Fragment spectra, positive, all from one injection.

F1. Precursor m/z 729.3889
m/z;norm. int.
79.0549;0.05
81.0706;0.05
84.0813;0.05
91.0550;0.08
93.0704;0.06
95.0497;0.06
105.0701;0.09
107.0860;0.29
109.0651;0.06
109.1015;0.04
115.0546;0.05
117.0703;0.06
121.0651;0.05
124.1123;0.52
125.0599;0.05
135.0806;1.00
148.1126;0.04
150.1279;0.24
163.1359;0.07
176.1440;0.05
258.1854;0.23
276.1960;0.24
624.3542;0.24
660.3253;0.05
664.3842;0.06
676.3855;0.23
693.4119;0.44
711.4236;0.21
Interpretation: Small ions: 150.1279 C10H16N+, 135.0806 C9H11O+, 124.1123 C8H14N+, 117.0703 C9H9+, 109.0651 C7H9O+, 107.0860 C8H11+, 105.0701 C8H9+, 95.0497 C6H7O+, 93.0704 C7H9+, 91.0550 C7H7+, 79.0549 C6H7+. No formula scored well. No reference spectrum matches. Retention 6.7 min.

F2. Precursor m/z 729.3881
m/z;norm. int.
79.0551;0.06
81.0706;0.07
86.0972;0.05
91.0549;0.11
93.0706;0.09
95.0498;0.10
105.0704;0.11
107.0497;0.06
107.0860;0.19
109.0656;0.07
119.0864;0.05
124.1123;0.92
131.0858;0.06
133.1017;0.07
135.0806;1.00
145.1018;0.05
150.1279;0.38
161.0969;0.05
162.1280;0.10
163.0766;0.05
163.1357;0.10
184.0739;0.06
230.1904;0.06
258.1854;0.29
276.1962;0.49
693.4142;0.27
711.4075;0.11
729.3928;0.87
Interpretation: Losses from the precursor: HCl to 693.4142. Small ions: 162.1280 C11H16N+, 150.1279 C10H16N+, 135.0806 C9H11O+, 131.0858 C10H11+, 124.1123 C8H14N+, 119.0864 C9H11+, 109.0656 C7H9O+, 107.0860 C8H11+, 107.0497 C7H7O+, 105.0704 C8H9+, 95.0498 C6H7O+, 93.0706 C7H9+, 91.0549 C7H7+, 81.0706 C6H9+, 79.0551 C6H7+. No formula scored well. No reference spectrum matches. Retention 7.2 min.

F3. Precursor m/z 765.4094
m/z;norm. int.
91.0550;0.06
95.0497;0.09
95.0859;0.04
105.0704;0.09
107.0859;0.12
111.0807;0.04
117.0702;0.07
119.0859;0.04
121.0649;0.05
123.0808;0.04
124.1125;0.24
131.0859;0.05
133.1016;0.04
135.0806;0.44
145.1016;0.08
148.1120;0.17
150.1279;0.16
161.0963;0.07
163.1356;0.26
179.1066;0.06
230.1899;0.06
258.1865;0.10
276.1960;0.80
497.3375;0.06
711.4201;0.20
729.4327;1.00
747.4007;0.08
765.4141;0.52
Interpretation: Small ions: 150.1279 C10H16N+, 135.0806 C9H11O+, 124.1125 C8H14N+, 117.0702 C9H9+, 107.0859 C8H11+, 105.0704 C8H9+, 95.0497 C6H7O+, 91.0550 C7H7+. No formula scored well. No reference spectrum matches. Retention 6.4 min.

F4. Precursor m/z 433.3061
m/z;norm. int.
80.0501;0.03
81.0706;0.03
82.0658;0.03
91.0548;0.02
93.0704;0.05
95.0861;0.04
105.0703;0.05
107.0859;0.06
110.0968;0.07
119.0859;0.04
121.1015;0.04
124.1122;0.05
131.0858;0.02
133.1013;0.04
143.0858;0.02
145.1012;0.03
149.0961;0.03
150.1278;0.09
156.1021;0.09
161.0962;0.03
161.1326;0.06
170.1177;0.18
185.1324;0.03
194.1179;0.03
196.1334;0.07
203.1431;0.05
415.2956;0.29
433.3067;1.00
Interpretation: Ion C25H41N2O4+, likely [M+H]+ of C25H40N2O4; structure open. Retention 6.3 min.
Assigned peaks: 80.0501: C5H6N+; 81.0706: C6H9+; 82.0658: C5H8N+; 91.0548: C7H7+; 93.0704: C7H9+; 95.0861: C7H11+; 105.0703: C8H9+; 107.0859: C8H11+; 110.0968: C7H12N+; 119.0859: C9H11+; 121.1015: C9H13+; 124.1122: C8H14N+; 131.0858: C10H11+; 143.0858: C11H11+; 149.0961: C10H13O+; 150.1278: C10H16N+; 156.1021: C8H14NO2+; 161.0962: C11H13O+; 161.1326: C12H17+; 170.1177: C9H16NO2+; 185.1324: C14H17+; 194.1179: C11H16NO2+; 196.1334: C11H18NO2+; 203.1431: C14H19O+; 415.2956: C25H39N2O3+; 433.3067: C25H41N2O4+ precursor

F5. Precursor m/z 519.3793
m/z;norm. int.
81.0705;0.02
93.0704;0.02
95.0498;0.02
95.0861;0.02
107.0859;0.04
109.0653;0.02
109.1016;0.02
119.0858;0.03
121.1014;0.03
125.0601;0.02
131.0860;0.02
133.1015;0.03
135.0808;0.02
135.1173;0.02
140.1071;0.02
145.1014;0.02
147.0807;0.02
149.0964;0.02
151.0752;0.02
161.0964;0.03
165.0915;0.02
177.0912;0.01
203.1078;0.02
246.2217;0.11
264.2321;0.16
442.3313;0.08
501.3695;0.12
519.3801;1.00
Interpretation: Ion formula C30H51N2O5+; adduct and structure open. Retention 6.9 min.
Assigned peaks: 81.0705: C6H9+; 93.0704: C7H9+; 95.0498: C6H7O+; 95.0861: C7H11+; 107.0859: C8H11+; 109.0653: C7H9O+; 109.1016: C8H13+; 119.0858: C9H11+; 121.1014: C9H13+; 125.0601: C7H9O2+; 131.0860: C10H11+; 135.0808: C9H11O+; 135.1173: C10H15+; 140.1071: C8H14NO+; 147.0807: C10H11O+; 149.0964: C10H13O+; 151.0752: C9H11O2+; 161.0964: C11H13O+; 165.0915: C10H13O2+; 177.0912: C11H13O2+; 203.1078: C13H15O2+; 246.2217: C17H28N+; 501.3695: C30H49N2O4+; 519.3801: C30H51N2O5+ precursor

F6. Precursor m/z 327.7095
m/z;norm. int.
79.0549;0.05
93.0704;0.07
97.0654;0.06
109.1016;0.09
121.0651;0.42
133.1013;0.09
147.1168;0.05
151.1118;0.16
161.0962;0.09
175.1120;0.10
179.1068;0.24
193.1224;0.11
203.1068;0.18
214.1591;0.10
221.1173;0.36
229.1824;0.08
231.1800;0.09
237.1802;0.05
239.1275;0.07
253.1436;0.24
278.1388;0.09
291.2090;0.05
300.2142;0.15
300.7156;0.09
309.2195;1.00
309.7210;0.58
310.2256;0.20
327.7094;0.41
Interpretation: Small ions: 121.0651 C8H9O+, 109.1016 C8H13+, 97.0654 C6H9O+, 93.0704 C7H9+. No formula scored well. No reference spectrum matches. Retention 7.6 min.

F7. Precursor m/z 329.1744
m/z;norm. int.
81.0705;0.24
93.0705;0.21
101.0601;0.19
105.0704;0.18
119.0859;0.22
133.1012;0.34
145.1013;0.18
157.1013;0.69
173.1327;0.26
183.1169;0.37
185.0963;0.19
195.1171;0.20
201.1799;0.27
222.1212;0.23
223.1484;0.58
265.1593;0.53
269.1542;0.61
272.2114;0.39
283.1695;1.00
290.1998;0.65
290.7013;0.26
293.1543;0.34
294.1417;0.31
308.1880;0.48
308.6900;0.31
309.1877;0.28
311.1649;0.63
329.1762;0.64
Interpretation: Ion C20H25O4+, likely [M+H]+ of C20H24O4; structure open. Retention 6.5 min.
Assigned peaks: 81.0705: C6H9+; 93.0705: C7H9+; 101.0601: C5H9O2+; 105.0704: C8H9+; 119.0859: C9H11+; 157.1013: C12H13+; 173.1327: C13H17+; 183.1169: C14H15+; 185.0963: C13H13O+; 195.1171: C15H15+; 223.1484: C17H19+; 265.1593: C19H21O+; 269.1542: C18H21O2+; 283.1695: C19H23O2+; 293.1543: C20H21O2+; 311.1649: C20H23O3+; 329.1762: C20H25O4+ precursor

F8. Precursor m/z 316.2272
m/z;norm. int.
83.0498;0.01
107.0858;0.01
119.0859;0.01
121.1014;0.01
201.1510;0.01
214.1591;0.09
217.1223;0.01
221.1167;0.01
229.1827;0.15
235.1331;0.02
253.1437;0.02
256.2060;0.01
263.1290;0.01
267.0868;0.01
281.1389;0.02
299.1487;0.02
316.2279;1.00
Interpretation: Tentative composition C20H30NO2+. Retention 6.3 min.
Assigned peaks: 119.0859: C9H11+; 214.1591: C15H20N+; 217.1223: C14H17O2+; 229.1827: C16H23N+•; 316.2279: C20H30NO2+ precursor

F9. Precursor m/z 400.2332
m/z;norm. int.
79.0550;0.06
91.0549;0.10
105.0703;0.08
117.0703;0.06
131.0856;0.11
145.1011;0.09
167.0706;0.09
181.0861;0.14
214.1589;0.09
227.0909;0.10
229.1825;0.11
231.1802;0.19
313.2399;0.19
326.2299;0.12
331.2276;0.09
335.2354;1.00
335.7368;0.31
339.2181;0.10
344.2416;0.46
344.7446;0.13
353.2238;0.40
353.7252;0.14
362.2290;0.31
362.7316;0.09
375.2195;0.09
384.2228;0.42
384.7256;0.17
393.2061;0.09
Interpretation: Small ions: 131.0856 C10H11+, 117.0703 C9H9+, 105.0703 C8H9+, 91.0549 C7H7+, 79.0550 C6H7+. No formula scored well. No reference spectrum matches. Retention 7.6 min.

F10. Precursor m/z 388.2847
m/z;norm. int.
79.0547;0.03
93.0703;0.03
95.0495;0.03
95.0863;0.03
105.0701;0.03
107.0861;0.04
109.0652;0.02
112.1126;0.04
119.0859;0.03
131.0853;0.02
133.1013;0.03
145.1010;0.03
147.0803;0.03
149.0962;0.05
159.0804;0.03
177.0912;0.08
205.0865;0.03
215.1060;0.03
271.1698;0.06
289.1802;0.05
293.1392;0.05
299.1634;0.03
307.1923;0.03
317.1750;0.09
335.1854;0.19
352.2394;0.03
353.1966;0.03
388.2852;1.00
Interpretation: Tentative composition C24H38NO3+. Retention 7.3 min.
Assigned peaks: 79.0547: C6H7+; 93.0703: C7H9+; 95.0495: C6H7O+; 95.0863: C7H11+; 105.0701: C8H9+; 107.0861: C8H11+; 109.0652: C7H9O+; 112.1126: C7H14N+; 119.0859: C9H11+; 131.0853: C10H11+; 147.0803: C10H11O+; 149.0962: C10H13O+; 159.0804: C11H11O+; 177.0912: C11H13O2+; 205.0865: C12H13O3+; 271.1698: C18H23O2+; 289.1802: C18H25O3+; 388.2852: C24H38NO3+ precursor

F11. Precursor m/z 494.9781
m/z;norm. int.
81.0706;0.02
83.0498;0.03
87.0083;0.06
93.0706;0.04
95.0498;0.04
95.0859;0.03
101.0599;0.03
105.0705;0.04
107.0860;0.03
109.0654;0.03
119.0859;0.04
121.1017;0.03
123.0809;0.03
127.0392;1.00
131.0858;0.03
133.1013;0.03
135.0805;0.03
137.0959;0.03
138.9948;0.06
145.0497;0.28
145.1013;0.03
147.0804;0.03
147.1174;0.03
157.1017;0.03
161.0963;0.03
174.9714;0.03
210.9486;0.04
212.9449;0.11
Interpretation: Small ions: 127.0392 C6H7O3+, 87.0083 C3H3O3+. No formula scored well. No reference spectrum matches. Retention 7.4 min.

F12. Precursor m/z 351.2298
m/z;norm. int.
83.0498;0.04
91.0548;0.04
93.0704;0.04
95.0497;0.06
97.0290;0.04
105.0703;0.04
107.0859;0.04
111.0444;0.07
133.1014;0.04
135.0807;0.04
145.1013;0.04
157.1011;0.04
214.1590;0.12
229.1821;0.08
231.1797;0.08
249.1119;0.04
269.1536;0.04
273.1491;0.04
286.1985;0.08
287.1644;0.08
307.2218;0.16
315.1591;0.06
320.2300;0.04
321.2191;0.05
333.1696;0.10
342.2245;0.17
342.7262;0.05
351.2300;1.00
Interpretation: Small ions: 135.0807 C9H11O+, 111.0444 C6H7O2+, 107.0859 C8H11+, 105.0703 C8H9+, 97.0290 C5H5O2+, 95.0497 C6H7O+, 93.0704 C7H9+, 91.0548 C7H7+, 83.0498 C5H7O+. Commonly read as 91.0548 (benzyl or tropylium), though other structures fit. No formula scored well. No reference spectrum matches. Retention 7.0 min.

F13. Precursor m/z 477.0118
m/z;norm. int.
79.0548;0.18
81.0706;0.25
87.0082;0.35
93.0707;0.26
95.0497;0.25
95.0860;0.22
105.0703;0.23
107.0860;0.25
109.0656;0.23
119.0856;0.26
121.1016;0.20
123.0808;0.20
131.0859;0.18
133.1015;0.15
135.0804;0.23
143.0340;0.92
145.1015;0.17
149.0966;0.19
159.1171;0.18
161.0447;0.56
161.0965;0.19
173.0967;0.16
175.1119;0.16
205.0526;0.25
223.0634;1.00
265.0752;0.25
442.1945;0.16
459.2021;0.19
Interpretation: Small ions: 159.1171 C12H15+, 149.0966 C10H13O+, 131.0859 C10H11+, 123.0808 C8H11O+, 121.1016 C9H13+, 119.0856 C9H11+, 109.0656 C7H9O+, 107.0860 C8H11+, 105.0703 C8H9+, 95.0860 C7H11+, 95.0497 C6H7O+, 93.0707 C7H9+, 87.0082 C3H3O3+, 81.0706 C6H9+, 79.0548 C6H7+. No formula scored well. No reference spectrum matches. Retention 7.4 min.

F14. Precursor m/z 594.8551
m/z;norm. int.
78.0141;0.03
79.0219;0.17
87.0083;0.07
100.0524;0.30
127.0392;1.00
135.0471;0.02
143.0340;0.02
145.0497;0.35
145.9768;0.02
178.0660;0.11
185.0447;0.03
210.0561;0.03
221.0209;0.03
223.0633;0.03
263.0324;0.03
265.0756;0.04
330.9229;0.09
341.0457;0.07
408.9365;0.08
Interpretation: Small ions: 127.0392 C6H7O3+, 87.0083 C3H3O3+. No formula scored well. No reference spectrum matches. Retention 6.5 min.

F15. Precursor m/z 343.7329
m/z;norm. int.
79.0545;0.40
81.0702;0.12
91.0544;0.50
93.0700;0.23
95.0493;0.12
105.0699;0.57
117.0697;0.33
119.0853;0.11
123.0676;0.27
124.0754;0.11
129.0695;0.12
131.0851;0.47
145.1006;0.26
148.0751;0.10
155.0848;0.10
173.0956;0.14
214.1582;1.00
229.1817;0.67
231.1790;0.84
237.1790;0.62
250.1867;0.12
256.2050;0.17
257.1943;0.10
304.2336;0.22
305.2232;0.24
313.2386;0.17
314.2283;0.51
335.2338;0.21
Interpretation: Small ions: 105.0699 C8H9+, 95.0493 C6H7O+, 93.0700 C7H9+, 91.0544 C7H7+, 81.0702 C6H9+, 79.0545 C6H7+. Commonly read as 91.0544 (benzyl or tropylium), though other structures fit. No formula scored well. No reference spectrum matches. Retention 7.5 min.

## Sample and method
Source given for the study: environmental samples
Mass spectrometer: Q Exactive
Preparation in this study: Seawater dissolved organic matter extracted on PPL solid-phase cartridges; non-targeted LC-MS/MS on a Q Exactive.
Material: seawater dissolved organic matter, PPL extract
Extract: PPL solid-phase extraction
Setting: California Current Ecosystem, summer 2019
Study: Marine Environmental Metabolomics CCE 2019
